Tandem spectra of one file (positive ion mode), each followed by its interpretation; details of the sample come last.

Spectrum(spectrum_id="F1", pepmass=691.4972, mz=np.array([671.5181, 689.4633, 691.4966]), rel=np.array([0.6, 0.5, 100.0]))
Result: Best ion formula, uncertain: C35H72NaO11+. This scan alone may not settle the call. It comes off at 10.0 min.

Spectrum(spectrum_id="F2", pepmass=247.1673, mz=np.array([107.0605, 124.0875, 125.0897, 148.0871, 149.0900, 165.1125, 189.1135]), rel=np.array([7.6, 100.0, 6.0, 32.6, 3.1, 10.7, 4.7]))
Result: Main product ions: 165.1125 C8H13N4+, 148.0871 C8H10N3+, 124.0875 C6H10N3+. Best ion formula, uncertain: C12H19N6+. It comes off at 14.3 min.

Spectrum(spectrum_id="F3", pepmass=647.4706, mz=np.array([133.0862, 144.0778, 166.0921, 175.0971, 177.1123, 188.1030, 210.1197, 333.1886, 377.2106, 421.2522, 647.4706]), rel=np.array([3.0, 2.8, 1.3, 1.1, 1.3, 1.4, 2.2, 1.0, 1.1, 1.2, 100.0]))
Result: Fragment formulas: 377.2106 C16H34NaO8+, 175.0971 C8H15O4+. Likely formula C33H68O10 ([M+Na]+, ion C33H68NaO10+). It comes off at 10.0 min.
Structure candidates for C33H68O10 [M+Na]+, most likely first: CCCCCCCCCCCCCCCOCCOCCOCCOCCOCCOCCOCCOCCOCCO: 0.39; CCCCCCCCCCCCCOCCOCCOCCOCCOCCOCCOCCOCCOCCOCC: 0.12; CCCCCCCCCCCCOCC(C)OCC(C)OCC(C)OCCOCCOCCOCCOCCOCCO: 0.05; something else: 0.44

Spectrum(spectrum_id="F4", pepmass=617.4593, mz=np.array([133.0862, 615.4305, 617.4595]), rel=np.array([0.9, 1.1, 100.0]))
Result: Ion formula C32H66NaO9+; adduct and structure open. Another ion of the same compound would help confirm this. It comes off at 10.5 min.

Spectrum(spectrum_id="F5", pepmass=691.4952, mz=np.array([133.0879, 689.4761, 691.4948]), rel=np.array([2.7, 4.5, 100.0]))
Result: Best ion formula, uncertain: C35H72NaO11+. This scan alone may not settle the call. It comes off at 9.9 min.

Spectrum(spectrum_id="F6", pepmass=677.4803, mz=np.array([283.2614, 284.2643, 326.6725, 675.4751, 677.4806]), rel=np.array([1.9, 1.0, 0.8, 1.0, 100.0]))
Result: Ion formula C34H70NaO11+; adduct and structure open. Another ion of the same compound would help confirm this. It comes off at 9.5 min.

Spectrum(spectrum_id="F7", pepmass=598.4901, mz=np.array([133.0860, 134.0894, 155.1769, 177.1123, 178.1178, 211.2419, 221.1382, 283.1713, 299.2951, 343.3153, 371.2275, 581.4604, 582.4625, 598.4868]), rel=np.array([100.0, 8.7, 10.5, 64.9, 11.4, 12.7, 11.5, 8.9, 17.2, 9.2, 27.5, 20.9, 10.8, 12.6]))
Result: Neutral losses: NH3 to 581.4604. Fragment formulas: 581.4604 C31H65O9+, 371.2275 C16H35O9+. Tentatively CCCCCCCCCCCCCCCOCCOCCOCCOCCOCCOCCOCCOCCO or a related isomer (C31H64O9, [M+NH4]+). It comes off at 10.1 min.
Structure candidates for C31H64O9 [M+NH4]+, most likely first: CCCCCCCCCCCCCCCOCCOCCOCCOCCOCCOCCOCCOCCO: 0.41; something else: 0.59

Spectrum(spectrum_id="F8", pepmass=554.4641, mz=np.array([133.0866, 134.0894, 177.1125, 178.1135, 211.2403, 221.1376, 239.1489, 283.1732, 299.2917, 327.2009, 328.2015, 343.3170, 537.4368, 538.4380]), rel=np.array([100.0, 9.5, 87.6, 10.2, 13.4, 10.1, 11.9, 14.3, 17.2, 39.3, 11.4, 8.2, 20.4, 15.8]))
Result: Neutral losses: NH3 to 537.4368. Assigned ions: 537.4368 C29H61O8+, 327.2009 C14H31O8+. Tentatively CCCCCCCCCCCCCCCOCCOCCOCCOCCOCCOCCOCCO or a related isomer (C29H60O8, [M+NH4]+). Likely class: Organooxygen compounds. It comes off at 10.1 min.
Structure candidates for C29H60O8 [M+NH4]+, most likely first: CCCCCCCCCCCCCCCOCCOCCOCCOCCOCCOCCOCCO: 0.54; something else: 0.46

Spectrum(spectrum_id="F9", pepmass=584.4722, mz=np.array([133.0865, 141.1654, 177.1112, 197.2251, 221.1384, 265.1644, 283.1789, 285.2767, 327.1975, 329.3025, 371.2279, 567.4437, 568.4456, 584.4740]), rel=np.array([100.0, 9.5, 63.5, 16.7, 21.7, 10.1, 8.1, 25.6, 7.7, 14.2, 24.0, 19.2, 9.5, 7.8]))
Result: Neutral losses: NH3 to 567.4437. Assigned ions: 371.2279 C16H35O9+, 285.2767 C18H37O2+, 221.1384 C10H21O5+. Tentatively CCCCCCCCCCCCCCOCCOCCOCCOCCOCCOCCOCCOCCO or a related isomer (C30H62O9, [M+NH4]+). Likely class: Organooxygen compounds. It comes off at 9.6 min.
Structure candidates for C30H62O9 [M+NH4]+, most likely first: CCCCCCCCCCCCCCOCCOCCOCCOCCOCCOCCOCCOCCO: 0.52; something else: 0.48

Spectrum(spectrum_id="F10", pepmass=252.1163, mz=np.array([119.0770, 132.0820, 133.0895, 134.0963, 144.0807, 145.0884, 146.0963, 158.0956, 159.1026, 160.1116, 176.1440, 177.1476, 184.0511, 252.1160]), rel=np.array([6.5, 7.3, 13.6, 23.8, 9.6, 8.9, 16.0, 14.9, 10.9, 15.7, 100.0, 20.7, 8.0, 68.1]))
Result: Candidate ion formulas, none certain: C12H18N3OS+, score 0.36. It comes off at 14.2 min.

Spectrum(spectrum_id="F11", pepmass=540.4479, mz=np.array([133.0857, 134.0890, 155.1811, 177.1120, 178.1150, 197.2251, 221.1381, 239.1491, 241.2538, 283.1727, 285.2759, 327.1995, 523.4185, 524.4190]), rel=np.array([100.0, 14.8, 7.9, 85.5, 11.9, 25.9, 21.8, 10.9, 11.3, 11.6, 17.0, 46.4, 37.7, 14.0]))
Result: Neutral losses: NH3 to 523.4185. Likely formula C28H58O8 ([M+NH4]+, ion C28H62NO8+). Likely class: Organooxygen compounds. This scan alone may not settle the call. It comes off at 9.6 min.
Structure candidates for C28H58O8 [M+NH4]+, most likely first: CCCCCCCCCCCCCCOCCOCCOCCOCCOCCOCCOCCO: 0.36; something else: 0.64

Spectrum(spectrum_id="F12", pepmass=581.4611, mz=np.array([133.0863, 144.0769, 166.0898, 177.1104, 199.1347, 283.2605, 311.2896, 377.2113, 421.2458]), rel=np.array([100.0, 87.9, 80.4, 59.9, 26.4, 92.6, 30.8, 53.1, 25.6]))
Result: Assigned ions: 283.2605 C18H35O2+, 199.1347 C11H19O3+. Best ion formula, uncertain: C31H65O9+. It comes off at 10.0 min.
Structure candidates for C31H64O9 [M+H]+, most likely first: CCCCCCCCCCCCCCCOCCOCCOCCOCCOCCOCCOCCOCCO: 0.49; something else: 0.51

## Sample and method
Source given for the study: Homo sapiens
MS platform: maXis
Preparation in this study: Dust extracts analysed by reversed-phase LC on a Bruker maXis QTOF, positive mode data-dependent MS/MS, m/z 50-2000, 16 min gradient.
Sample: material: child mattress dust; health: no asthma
Data set: Mattress Dust
MassIVE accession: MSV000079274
